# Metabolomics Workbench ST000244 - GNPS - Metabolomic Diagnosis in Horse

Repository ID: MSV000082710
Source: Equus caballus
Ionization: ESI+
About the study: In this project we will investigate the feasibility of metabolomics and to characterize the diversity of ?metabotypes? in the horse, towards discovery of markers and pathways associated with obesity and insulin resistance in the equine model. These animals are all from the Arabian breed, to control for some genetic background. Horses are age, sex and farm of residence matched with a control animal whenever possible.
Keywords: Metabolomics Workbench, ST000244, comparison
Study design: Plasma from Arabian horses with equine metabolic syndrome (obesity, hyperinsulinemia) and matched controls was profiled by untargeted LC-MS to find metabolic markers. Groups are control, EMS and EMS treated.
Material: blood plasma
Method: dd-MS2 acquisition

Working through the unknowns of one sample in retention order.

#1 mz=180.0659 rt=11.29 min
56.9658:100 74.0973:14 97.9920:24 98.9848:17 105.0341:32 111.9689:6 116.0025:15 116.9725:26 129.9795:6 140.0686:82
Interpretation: Best ion formula, uncertain: C9H10NO3+. Much of the strong signal is not assigned to this ion.

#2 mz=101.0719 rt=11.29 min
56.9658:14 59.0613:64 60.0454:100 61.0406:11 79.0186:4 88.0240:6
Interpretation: Precursor loses C2H2O to 59.0613. Low-mass fragments fit 60.0454 C2H6NO+, 59.0613 C2H7N2+. Formula: undetermined. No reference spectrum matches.

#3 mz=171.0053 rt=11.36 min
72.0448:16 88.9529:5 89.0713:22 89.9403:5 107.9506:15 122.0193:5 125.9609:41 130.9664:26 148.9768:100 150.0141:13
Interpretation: Reads as inorganic or metal-containing ion.

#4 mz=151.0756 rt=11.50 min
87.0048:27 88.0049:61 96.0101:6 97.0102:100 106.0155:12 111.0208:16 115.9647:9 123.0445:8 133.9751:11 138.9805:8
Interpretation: Best ion formula, uncertain: C9H11O2+. This spectrum alone may not be enough to confirm it. Much of the strong signal is not assigned to this ion.

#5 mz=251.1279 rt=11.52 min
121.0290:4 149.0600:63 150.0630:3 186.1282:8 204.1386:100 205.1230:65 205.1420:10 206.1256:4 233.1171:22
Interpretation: Likely formula C14H18O4 ([M+H]+, ion C14H19O4+).
Assigned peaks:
- 149.0600 C9H9O2+
- 205.1230 C13H17O2+ (loss of CH2O2)
- 233.1171 C14H17O3+ (loss of H2O)

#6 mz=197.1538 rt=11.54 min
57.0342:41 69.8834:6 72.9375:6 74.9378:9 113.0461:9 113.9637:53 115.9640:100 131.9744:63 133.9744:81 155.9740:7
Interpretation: Best ion formula, uncertain: C12H21O2+. This spectrum alone may not be enough to confirm it. Much of the strong signal is not assigned to this ion.

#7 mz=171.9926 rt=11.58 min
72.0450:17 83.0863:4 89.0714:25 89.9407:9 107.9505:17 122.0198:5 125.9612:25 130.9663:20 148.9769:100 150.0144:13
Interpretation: Reads as inorganic or metal-containing ion.

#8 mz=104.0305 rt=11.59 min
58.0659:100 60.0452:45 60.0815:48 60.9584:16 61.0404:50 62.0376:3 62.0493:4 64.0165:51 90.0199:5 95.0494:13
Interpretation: Formula: undetermined. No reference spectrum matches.

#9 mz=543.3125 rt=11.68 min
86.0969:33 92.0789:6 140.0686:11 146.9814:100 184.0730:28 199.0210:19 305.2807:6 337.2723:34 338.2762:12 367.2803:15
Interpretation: Precursor loses C6H8O6 to 367.2803. Low-mass fragments fit 86.0969 C5H12N+. Formula: undetermined. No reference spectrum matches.

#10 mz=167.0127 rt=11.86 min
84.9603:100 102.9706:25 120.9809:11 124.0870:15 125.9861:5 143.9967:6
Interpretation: Reads as calcium adduct ion (CaC5H7N2O2+).

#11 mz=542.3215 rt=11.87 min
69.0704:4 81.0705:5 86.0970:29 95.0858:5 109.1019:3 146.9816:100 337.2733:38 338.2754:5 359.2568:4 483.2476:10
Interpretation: Likely the lipid LPC 18:2 (C26H50NO7P, [M+Na]+).
Assigned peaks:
- 81.0705 C6H9+
- 86.0970 C5H12N+
- 95.0858 C7H11+
- 146.9816 C2H5NaO4P+
- 483.2476 C23H41NaO7P+ (loss of C3H9N)

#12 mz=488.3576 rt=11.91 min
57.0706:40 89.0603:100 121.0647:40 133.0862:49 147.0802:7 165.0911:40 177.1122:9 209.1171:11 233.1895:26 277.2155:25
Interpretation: [M+NH4]+ of C26H46O7, probably CC(C)(C)CC(C)(C)c1ccc(OCCOCCOCCOCCOCCOCCO)cc1.
Possible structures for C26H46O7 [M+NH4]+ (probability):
- 0.77 CC(C)(C)CC(C)(C)c1ccc(OCCOCCOCCOCCOCCOCCO)cc1
- 0.23 none of these
Assigned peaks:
- 57.0706 C4H9+ (*C(C)(C)C)
- 121.0647 C8H9O+
- 147.0802 C10H11O+
- 165.0911 C10H13O2+
- 209.1171 C12H17O3+
- 233.1895 C16H25O+ (*CCOc1ccc(C(C)(C)CC(C)(C)C)cc1)

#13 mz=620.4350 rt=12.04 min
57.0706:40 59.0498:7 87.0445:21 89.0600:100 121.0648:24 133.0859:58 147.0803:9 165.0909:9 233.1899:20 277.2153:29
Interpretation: [M+NH4]+ of C32H58O10; a weak lead is CCCCCCCCc1ccc(OCCOCCOCCOCCOCCOCCOCCOCCOCCO)cc1 or something close to it.
Possible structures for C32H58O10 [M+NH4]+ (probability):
- 0.30 Igepal CA, CC(C)(C)CC(C)(C)c1ccc(OCCOCCOCCOCCOCCOCCOCCOCCOCCO)cc1
- 0.28 CCCCCCCCc1ccc(OCCOCCOCCOCCOCCOCCOCCOCCOCCO)cc1
- 0.42 none of these
Assigned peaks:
- 57.0706 C4H9+
- 59.0498 C3H7O+
- 87.0445 C4H7O2+
- 89.0600 C4H9O2+
- 121.0648 C8H9O+
- 133.0859 C6H13O3+
- 147.0803 C10H11O+
- 165.0909 C10H13O2+
- 233.1899 C16H25O+
- 277.2153 C18H29O2+

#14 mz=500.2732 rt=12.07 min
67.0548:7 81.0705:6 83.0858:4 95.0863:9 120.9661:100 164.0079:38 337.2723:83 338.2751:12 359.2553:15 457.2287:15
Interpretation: Ion formula C23H44NNaO7P+; adduct and structure open.
Assigned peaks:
- 67.0548 C5H7+
- 81.0705 C6H9+
- 83.0858 C6H11+
- 95.0863 C7H11+
- 164.0079 C2H8NNaO4P+
- 337.2723 C19H38NaO3+
- 359.2553 C21H36NaO3+

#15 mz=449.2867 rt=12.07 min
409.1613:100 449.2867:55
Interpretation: Best ion formula, uncertain: C24H42NaO6+. Another ion of the same compound would help confirm this. Much of the strong signal is not assigned to this ion.

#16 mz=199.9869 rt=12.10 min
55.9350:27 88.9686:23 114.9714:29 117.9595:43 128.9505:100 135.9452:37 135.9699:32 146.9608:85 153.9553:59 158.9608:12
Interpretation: Reads as inorganic or metal-containing ion.

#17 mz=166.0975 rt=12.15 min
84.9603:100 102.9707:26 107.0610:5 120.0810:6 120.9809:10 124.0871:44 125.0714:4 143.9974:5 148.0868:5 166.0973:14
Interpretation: Best ion formula, uncertain: C8H12N3O+. This spectrum alone may not be enough to confirm it. Much of the strong signal is not assigned to this ion.

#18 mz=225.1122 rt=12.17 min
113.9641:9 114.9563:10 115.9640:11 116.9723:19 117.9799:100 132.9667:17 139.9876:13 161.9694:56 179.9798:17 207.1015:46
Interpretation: Likely formula C12H16O4 ([M+H]+, ion C12H17O4+). Much of the strong signal is not assigned to this ion.

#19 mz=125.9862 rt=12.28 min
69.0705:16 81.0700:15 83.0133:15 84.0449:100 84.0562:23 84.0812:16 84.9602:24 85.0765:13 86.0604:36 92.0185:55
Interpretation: Formula: undetermined. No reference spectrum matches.

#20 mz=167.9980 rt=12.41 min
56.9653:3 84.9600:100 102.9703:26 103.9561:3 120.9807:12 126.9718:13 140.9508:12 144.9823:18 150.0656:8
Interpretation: Reads as inorganic or metal-containing ion.

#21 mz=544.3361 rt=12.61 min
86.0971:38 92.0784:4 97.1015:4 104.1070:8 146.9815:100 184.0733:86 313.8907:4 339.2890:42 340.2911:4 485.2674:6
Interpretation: Likely the lipid LPC 18:1 (C26H52NO7P, [M+Na]+).
Assigned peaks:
- 86.0971 C5H12N+
- 97.1015 C7H13+
- 104.1070 C5H14NO+
- 146.9815 C2H5NaO4P+
- 485.2674 C23H43NaO7P+ (loss of C3H9N)

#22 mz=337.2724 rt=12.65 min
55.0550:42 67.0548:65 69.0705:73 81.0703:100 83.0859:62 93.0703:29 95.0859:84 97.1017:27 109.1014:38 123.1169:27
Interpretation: A weak lead: MG 18:2, C21H38O4, [M+H-H2O]+.
Assigned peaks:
- 55.0550 C4H7+
- 67.0548 C5H7+
- 69.0705 C5H9+
- 81.0703 C6H9+
- 83.0859 C6H11+
- 93.0703 C7H9+
- 95.0859 C7H11+
- 97.1017 C7H13+
- 109.1014 C8H13+
- 123.1169 C9H15+

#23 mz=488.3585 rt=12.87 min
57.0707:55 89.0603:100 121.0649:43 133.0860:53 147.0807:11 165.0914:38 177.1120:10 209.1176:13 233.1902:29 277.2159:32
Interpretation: [M+NH4]+ of C26H46O7, probably CC(C)(C)CC(C)(C)c1ccc(OCCOCCOCCOCCOCCOCCO)cc1.
Possible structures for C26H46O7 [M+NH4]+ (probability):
- 0.77 CC(C)(C)CC(C)(C)c1ccc(OCCOCCOCCOCCOCCOCCO)cc1
- 0.23 none of these
Assigned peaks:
- 57.0707 C4H9+ (*C(C)(C)C)
- 121.0649 C8H9O+
- 147.0807 C10H11O+
- 165.0914 C10H13O2+
- 209.1176 C12H17O3+
- 233.1902 C16H25O+ (*CCOc1ccc(C(C)(C)CC(C)(C)C)cc1)

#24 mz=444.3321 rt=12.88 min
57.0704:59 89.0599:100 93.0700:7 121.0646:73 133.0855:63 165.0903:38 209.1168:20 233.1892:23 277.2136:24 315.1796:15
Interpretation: [M+NH4]+ of C24H42O6, probably CC(C)(C)CC(C)(C)c1ccc(OCCOCCOCCOCCOCCO)cc1.
Possible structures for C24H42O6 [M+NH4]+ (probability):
- 0.75 CC(C)(C)CC(C)(C)c1ccc(OCCOCCOCCOCCOCCO)cc1
- 0.25 none of these
Assigned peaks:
- 57.0704 C4H9+ (*C(C)(C)C)
- 93.0700 C7H9+
- 121.0646 C8H9O+
- 209.1168 C12H17O3+
- 233.1892 C16H25O+ (*CCOc1ccc(C(C)(C)CC(C)(C)C)cc1)
- 315.1796 C16H27O6+ (*c1ccc(OCCOCCOCCOCCOCCO)cc1)

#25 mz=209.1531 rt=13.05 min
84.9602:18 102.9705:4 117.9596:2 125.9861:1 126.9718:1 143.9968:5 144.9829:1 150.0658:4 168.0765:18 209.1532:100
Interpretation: Best ion formula, uncertain: C13H21O2+. This spectrum alone may not be enough to confirm it.

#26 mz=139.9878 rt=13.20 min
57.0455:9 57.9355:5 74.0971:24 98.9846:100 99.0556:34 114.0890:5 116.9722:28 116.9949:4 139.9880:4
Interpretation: Formula: undetermined. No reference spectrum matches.

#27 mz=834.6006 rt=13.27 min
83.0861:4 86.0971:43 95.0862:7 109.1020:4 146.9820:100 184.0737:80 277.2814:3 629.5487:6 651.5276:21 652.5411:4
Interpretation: Best ion formula, uncertain: C46H86NNaO8P+. Class: Glycerophospholipids.
Assigned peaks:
- 86.0971 C5H12N+
- 95.0862 C7H11+
- 146.9820 C2H5NaO4P+

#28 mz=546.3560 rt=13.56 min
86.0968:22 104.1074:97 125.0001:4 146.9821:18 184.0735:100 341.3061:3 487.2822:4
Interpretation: Likely the lipid LPC 20:3 (C28H52NO7P, [M+H]+).
Assigned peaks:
- 86.0968 C5H12N+
- 104.1074 C5H14NO+
- 125.0001 C2H6O4P+
- 184.0735 C5H15NO4P+
- 487.2822 C25H44O7P+ (loss of C3H9N)

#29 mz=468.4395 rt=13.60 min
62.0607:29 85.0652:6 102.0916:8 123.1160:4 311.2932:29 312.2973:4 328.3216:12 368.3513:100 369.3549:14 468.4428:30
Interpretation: Likely CCCCCCCCCCCCCCCCCC(=O)OCCN1C(C)(C)CC(O)CC1(C)C or a close isomer (C29H57NO3, [M+H]+).
Possible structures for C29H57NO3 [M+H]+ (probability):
- 0.70 CCCCCCCCCCCCCCCCCC(=O)OCCN1C(C)(C)CC(O)CC1(C)C
- 0.30 none of these
Assigned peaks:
- 62.0607 C2H8NO+
- 85.0652 C5H9O+
- 102.0916 C5H12NO+
- 328.3216 C20H42NO2+
- 368.3513 C23H46NO2+
- 468.4428 precursor

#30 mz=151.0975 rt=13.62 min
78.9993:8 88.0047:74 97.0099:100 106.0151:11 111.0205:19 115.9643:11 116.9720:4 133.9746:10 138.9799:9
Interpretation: Ion formula C6H15O4+; adduct and structure open. Much of the strong signal is not assigned to this ion.

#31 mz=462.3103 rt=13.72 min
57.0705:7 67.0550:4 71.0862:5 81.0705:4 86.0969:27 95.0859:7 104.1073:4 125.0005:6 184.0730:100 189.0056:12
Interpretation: Low-mass fragments fit 95.0859 C7H11+, 86.0969 C5H12N+, 71.0862 C5H11+, 57.0705 C4H9+. Formula: undetermined. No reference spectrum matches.

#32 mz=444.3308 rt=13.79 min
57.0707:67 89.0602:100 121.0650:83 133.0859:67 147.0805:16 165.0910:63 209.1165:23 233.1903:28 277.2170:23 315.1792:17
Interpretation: [M+NH4]+ of C24H42O6, probably CC(C)(C)CC(C)(C)c1ccc(OCCOCCOCCOCCOCCO)cc1.
Possible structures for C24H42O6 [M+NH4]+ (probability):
- 0.75 CC(C)(C)CC(C)(C)c1ccc(OCCOCCOCCOCCOCCO)cc1
- 0.25 none of these
Assigned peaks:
- 57.0707 C4H9+ (*C(C)(C)C)
- 121.0650 C8H9O+
- 147.0805 C10H11O+
- 165.0910 C10H13O2+
- 209.1165 C12H17O3+
- 233.1903 C16H25O+ (*CCOc1ccc(C(C)(C)CC(C)(C)C)cc1)
- 315.1792 C16H27O6+ (*c1ccc(OCCOCCOCCOCCOCCO)cc1)

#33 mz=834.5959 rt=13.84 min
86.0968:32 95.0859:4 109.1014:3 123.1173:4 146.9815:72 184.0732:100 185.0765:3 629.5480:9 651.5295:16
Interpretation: Best ion formula, uncertain: C46H86NNaO8P+. Class: Glycerophospholipids.
Assigned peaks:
- 86.0968 C5H12N+
- 123.1173 C9H15+
- 146.9815 C2H5NaO4P+

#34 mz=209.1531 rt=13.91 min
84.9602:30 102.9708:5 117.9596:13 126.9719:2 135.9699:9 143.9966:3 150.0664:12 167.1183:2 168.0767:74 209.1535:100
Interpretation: Best ion formula, uncertain: C13H21O2+. This spectrum alone may not be enough to confirm it. Much of the strong signal is not assigned to this ion.
